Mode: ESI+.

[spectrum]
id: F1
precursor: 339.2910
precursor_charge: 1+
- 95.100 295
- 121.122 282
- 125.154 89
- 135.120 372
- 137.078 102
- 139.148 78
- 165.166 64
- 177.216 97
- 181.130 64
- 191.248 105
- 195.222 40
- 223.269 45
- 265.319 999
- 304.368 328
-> Ion formula C21H39O3+; adduct and structure open. A better scan would help confirm this. Some main peaks are unassigned, so the spectrum may be mixed. It comes off at 15.7 min.

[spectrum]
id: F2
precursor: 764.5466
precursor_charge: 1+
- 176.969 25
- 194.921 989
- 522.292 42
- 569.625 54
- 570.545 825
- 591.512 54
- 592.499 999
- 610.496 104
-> Best ion formula, uncertain: C40H79NO10P+. A better scan would help confirm this. It comes off at 16.3 min.

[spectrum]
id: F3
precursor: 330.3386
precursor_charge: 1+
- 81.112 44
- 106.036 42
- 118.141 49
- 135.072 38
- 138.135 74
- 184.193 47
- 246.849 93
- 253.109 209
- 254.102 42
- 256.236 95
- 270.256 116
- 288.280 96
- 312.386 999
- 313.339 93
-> Best ion formula, uncertain: C20H44NO2+. Some main peaks are unassigned, so the spectrum may be mixed. It comes off at 14.9 min.

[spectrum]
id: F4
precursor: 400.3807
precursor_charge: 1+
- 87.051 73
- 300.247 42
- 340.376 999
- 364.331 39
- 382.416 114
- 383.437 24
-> Ion formula C24H50NO3+; adduct and structure open. A better scan would help confirm this. It comes off at 14.9 min.

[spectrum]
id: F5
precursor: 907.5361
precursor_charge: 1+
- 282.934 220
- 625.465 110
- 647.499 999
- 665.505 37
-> Likely the lipid PI 38:5 (C47H81O13P, [M+Na]+). Another ion of the same compound would help confirm this. Estimated probability 0.74. It comes off at 15.5 min.
Peaks: 625.465 C36H66O6P+

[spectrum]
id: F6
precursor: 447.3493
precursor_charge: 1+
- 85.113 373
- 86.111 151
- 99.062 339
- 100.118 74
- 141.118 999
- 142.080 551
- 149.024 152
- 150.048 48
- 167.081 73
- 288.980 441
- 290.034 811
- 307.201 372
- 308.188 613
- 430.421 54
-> Best ion formula, uncertain: C28H47O4+. Some main peaks are unassigned, so the spectrum may be mixed. It comes off at 15.4 min.

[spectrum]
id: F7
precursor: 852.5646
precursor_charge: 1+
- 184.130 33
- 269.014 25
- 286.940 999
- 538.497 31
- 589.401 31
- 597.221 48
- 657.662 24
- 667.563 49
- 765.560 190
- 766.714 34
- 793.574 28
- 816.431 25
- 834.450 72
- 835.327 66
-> Best ion formula, uncertain: C48H79NNaO10+. Another ion of the same compound would help confirm this. Some main peaks are unassigned, so the spectrum may be mixed. It comes off at 15.1 min.

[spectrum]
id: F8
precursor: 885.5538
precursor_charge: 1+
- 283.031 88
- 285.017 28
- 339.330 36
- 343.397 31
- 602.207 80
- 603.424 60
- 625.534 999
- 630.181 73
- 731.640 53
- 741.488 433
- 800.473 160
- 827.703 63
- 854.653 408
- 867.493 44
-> Tentatively the lipid PI 38:5 (C47H81O13P, [M+H]+). A better scan would help confirm this. Estimated probability 0.68. It comes off at 15.5 min.
Peaks: 625.534 C38H74O4P+; 741.488 C44H70O7P+ (C3H12O6 lost)

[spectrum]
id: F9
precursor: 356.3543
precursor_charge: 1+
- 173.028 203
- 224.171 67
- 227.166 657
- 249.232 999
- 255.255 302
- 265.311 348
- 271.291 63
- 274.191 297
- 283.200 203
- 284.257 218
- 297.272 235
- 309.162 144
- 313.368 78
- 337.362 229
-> Best ion formula, uncertain: C22H46NO2+. Some main peaks are unassigned, so the spectrum may be mixed. It comes off at 15.5 min.

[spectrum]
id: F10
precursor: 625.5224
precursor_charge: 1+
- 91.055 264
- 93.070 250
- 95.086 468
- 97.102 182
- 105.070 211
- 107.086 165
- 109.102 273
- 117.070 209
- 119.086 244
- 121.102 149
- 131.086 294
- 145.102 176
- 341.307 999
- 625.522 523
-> Best ion formula, uncertain: C41H69O4+. It comes off at 16.0 min.
Peaks: 91.055 C7H7+; 93.070 C7H9+; 95.086 C7H11+; 97.102 C7H13+; 105.070 C8H9+; 107.086 C8H11+; 109.102 C8H13+; 117.070 C9H9+; 119.086 C9H11+; 121.102 C9H13+; 131.086 C10H11+; 145.102 C11H13+; 341.307 C21H41O3+; 625.522 C41H69O4+ (precursor)

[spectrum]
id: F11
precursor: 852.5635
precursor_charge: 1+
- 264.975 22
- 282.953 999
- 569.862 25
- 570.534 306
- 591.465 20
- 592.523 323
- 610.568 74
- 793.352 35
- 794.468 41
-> Best ion formula, uncertain: C43H83NO13P+. A better scan would help confirm this. It comes off at 15.7 min.

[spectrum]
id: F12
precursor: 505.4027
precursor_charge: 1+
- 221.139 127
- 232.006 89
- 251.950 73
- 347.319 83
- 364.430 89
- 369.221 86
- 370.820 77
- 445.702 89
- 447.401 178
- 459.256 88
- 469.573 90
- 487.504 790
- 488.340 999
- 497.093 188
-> Best ion formula, uncertain: C30H53N2O4+. A better scan would help confirm this. Some main peaks are unassigned, so the spectrum may be mixed. It comes off at 14.9 min.

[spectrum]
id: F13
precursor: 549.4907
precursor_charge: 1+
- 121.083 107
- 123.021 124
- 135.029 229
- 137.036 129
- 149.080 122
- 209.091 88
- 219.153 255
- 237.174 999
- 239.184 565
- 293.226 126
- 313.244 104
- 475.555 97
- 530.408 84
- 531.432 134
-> Best ion formula, uncertain: C35H65O4+. A better scan would help confirm this. Some main peaks are unassigned, so the spectrum may be mixed. It comes off at 15.0 min.

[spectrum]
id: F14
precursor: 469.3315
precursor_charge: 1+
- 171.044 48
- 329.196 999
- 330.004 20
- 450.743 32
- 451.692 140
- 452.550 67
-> Best ion formula, uncertain: C28H46NaO4+. A better scan would help confirm this. Some main peaks are unassigned, so the spectrum may be mixed. It comes off at 15.5 min.

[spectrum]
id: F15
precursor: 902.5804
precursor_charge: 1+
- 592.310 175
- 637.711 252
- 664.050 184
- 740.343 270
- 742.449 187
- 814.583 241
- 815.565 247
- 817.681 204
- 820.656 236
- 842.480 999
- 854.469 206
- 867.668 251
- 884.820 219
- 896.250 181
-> Best ion formula, uncertain: C47H85NO13P+. Some main peaks are unassigned, so the spectrum may be mixed. It comes off at 15.3 min.

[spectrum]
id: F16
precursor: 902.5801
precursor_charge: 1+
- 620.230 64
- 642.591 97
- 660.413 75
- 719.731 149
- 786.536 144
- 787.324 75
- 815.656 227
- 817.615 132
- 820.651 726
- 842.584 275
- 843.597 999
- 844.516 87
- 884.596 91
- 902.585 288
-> Best ion formula, uncertain: C47H85NO13P+. A better scan would help confirm this. Some main peaks are unassigned, so the spectrum may be mixed. It comes off at 16.0 min.

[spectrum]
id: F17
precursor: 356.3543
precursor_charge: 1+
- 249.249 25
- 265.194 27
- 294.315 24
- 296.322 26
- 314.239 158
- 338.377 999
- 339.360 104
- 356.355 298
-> Best ion formula, uncertain: C22H46NO2+. Some main peaks are unassigned, so the spectrum may be mixed. It comes off at 15.0 min.

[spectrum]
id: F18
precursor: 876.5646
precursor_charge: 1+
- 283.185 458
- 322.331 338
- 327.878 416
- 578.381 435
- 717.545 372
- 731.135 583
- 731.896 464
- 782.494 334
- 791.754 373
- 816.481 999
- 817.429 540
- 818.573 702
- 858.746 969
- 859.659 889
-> Best ion formula, uncertain: C45H83NO13P+. It comes off at 15.2 min.

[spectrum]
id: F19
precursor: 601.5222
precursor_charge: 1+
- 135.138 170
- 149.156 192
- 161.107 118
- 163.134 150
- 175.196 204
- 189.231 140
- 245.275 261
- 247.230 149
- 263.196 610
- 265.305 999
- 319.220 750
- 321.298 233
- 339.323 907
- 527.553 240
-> Best ion formula, uncertain: C39H69O4+. Some main peaks are unassigned, so the spectrum may be mixed. It comes off at 15.7 min.

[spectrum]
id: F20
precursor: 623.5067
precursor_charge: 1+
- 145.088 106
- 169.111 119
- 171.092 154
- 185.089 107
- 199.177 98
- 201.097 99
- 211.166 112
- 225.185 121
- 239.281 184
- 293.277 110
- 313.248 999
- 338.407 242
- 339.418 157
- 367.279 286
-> Ion formula C41H67O4+; adduct and structure open. A better scan would help confirm this. Some main peaks are unassigned, so the spectrum may be mixed. It comes off at 14.8 min.

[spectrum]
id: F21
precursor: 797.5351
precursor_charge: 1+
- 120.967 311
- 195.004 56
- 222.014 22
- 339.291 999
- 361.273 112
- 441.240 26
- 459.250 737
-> Best ion formula, uncertain: C42H79NaO10P+. It comes off at 15.9 min.
Peaks: 195.004 C3H9NaO6P+; 339.291 C21H39O3+; 361.273 C21H38NaO3+; 459.250 C21H41NaO7P+

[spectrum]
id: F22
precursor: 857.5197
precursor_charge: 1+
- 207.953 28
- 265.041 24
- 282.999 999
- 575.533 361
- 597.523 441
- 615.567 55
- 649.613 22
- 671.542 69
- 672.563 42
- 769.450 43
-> Ion C43H79NaO13P+, likely [M+Na]+ of C43H79O13P; structure open. A better scan would help confirm this. Estimated probability 0.75. It comes off at 15.1 min.
Peaks: 282.999 C9H9NaO7P+; 597.523 C38H70NaO3+; 671.542 C39H76O6P+ (C4H3NaO7 lost)

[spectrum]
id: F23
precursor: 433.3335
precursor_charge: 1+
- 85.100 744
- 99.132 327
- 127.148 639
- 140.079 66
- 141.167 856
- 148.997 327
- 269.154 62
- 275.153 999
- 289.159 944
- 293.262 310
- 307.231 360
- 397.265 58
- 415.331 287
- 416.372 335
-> Best ion formula, uncertain: C27H45O4+. Some main peaks are unassigned, so the spectrum may be mixed. It comes off at 14.8 min.

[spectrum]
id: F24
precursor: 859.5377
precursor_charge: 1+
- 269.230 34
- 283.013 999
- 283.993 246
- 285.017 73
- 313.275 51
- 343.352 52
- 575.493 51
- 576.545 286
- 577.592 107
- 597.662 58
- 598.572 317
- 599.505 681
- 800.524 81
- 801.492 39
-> Best ion formula, uncertain: C45H80O13P+. It comes off at 15.1 min.

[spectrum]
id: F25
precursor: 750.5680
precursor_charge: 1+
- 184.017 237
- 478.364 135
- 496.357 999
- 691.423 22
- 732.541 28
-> Best ion formula, uncertain: C40H81NO9P+. A better scan would help confirm this. Estimated probability 0.70. It comes off at 16.0 min.
Peaks: 184.017 C7H7NO3P+

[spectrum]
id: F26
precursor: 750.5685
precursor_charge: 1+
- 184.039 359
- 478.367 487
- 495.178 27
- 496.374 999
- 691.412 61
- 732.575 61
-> Best ion formula, uncertain: C40H81NO9P+. A better scan would help confirm this. It comes off at 15.4 min.

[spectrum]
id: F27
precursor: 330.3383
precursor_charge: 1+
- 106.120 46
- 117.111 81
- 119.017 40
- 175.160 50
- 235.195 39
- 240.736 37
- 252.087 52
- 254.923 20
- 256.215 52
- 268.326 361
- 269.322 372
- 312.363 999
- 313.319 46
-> Best ion formula, uncertain: C20H44NO2+. A better scan would help confirm this. Some main peaks are unassigned, so the spectrum may be mixed. It comes off at 15.8 min.

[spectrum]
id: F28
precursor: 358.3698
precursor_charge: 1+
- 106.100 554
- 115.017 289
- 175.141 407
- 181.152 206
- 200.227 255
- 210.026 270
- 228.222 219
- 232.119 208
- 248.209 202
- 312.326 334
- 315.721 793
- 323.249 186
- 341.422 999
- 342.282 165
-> Best ion formula, uncertain: C22H48NO2+. It comes off at 15.6 min.

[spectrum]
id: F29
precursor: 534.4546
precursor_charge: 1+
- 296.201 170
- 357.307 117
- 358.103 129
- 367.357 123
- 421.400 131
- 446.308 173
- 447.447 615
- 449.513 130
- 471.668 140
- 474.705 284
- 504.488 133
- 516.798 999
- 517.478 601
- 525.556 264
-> Best ion formula, uncertain: C33H60NO4+. Some main peaks are unassigned, so the spectrum may be mixed. It comes off at 15.6 min.

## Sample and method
Organism: Homo sapiens
Acquired on: LTQ Orbitrap Velos
Study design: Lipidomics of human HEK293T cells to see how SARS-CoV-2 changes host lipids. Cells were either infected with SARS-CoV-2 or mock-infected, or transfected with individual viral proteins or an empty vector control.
Time: 48 h
Strain: HEK293T
Treatment: viral protein S plasmid
Material: cells
Data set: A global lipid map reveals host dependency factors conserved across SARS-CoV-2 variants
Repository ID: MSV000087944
